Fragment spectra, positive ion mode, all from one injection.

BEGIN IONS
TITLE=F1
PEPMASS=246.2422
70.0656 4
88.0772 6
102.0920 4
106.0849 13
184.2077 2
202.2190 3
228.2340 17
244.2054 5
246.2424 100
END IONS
The ion is C14H32NO2+. This scan alone may not settle the call. It comes off at 5.0 min.

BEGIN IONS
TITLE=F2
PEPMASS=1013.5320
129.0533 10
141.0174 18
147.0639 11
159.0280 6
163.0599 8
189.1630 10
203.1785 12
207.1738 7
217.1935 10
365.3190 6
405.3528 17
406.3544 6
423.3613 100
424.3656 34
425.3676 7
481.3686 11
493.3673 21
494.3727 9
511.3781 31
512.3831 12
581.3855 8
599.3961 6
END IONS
C51H81O20+; most likely C51H80O20 as [M+H]+. No structure assigned. (p = 0.80). It comes off at 5.8 min.
Structure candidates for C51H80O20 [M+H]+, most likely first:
- CC1OC(OC2C(OC3C(OC4CCC5(C)C(CCC6(C)C5CC=C5C7CC(C)(C)CC(OC=CC(=O)O)C7(C)CCC56C)C4(C)CO)OC(C(=O)O)C(O)C3O)OC(CO)C(O)C2O)C(O)C(O)C1O (45%)
- other (55%)

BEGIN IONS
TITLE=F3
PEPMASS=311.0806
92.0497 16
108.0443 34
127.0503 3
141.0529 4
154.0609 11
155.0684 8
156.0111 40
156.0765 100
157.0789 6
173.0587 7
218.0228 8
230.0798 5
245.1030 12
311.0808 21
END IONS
[M+H]+ of C12H14N4O4S, probably Sulfadimethoxine, COc1cc(NS(=O)(=O)c2ccc(N)cc2)nc(OC)n1. (p = 0.79). It comes off at 4.3 min.
Structure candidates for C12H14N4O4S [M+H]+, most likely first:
- Sulfadimethoxine, COc1cc(NS(=O)(=O)c2ccc(N)cc2)nc(OC)n1 (79%)
- sulphamoprine, COc1cc(OC)nc(NS(=O)(=O)c2ccc(N)cc2)n1 (9%)
- Sulfadoxine, COc1ncnc(NS(=O)(=O)c2ccc(N)cc2)c1OC (5%)
- other (7%)

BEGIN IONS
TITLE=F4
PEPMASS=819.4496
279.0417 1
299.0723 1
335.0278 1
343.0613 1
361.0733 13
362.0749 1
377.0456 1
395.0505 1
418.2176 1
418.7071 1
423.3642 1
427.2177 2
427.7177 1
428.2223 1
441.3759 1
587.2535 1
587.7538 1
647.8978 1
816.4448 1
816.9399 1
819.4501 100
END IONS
[M+Na]+ of C42H68O14; a weak lead is Soyasaponin III, CC1(C)CC(O)C2(C)CCC3(C)C(=CCC4C5(C)CCC(OC6OC(C(=O)O)C(O)C(O)C6OC6OC(CO)C(O)C(O)C6O)C(C)(CO)C5CCC43C)C2C1 or something close to it. (p = 0.53). It comes off at 5.9 min.
Structure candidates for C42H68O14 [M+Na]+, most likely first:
- Soyasaponin III, CC1(C)CC(O)C2(C)CCC3(C)C(=CCC4C5(C)CCC(OC6OC(C(=O)O)C(O)C(O)C6OC6OC(CO)C(O)C(O)C6O)C(C)(CO)C5CCC43C)C2C1 (53%)
- CC1(C)CC2C3=CCC4C5(C)CCC(OC6OC(C(=O)O)C(O)C(O)C6OC6OC(CO)C(O)C(O)C6O)C(C)(CO)C5CCC4(C)C3(C)CCC2(C)CC1O (6%)
- CC1(C)CCC2(CO)C(O)CC3(C)C(=CCC4C5(C)CCC(OC6OC(C(=O)O)C(O)C(O)C6OC6OC(CO)C(O)C(O)C6O)C(C)(C)C5CCC43C)C2C1 (6%)
- other (35%)

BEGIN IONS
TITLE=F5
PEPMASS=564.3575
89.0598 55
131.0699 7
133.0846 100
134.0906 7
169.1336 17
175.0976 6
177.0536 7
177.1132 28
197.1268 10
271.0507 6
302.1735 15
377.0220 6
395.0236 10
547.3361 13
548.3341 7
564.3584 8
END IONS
The ion is C24H54NO13+. This scan alone may not settle the call. It comes off at 3.8 min.

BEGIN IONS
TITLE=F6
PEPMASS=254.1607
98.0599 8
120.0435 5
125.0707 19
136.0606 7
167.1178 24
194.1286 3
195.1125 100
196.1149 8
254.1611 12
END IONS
[M+H]+ of C11H19N5O2; a weak lead is Verpacamide A, NC(N)=NCCCC1NC(=O)C2CCCN2C1=O or something close to it. (p = 0.68). It comes off at 0.4 min.
Structure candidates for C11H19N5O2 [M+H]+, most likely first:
- Verpacamide A, NC(N)=NCCCC1NC(=O)C2CCCN2C1=O (68%)
- other (32%)

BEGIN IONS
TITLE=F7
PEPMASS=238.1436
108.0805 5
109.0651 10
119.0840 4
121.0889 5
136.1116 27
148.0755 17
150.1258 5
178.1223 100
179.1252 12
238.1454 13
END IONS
Neutral losses: C2H4O2 to 178.1223. C13H20NO3+; most likely C13H19NO3 as [M+H]+. No structure assigned. (p = 0.89). It comes off at 5.4 min.

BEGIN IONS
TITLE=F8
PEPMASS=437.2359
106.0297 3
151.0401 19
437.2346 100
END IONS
Ion formula probably C18H38NaO10+. This ion alone may not settle the call. It comes off at 3.5 min.

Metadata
Source given for the study: food metagenome
Instrument: maXis
Preparation in this study: Ethanol extraction of food samples; C18 reversed-phase UHPLC on a Bruker maXis Impact, positive-mode LC-MS/MS.
Food group: Cowpeas_dry_cooked_NS_as_to_fat_added_in_cooking
Material: black eyed peas
Extract: ethanol
Method: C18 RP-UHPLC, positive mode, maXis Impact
Study: GFOP - Food - Plate15 grain
Repository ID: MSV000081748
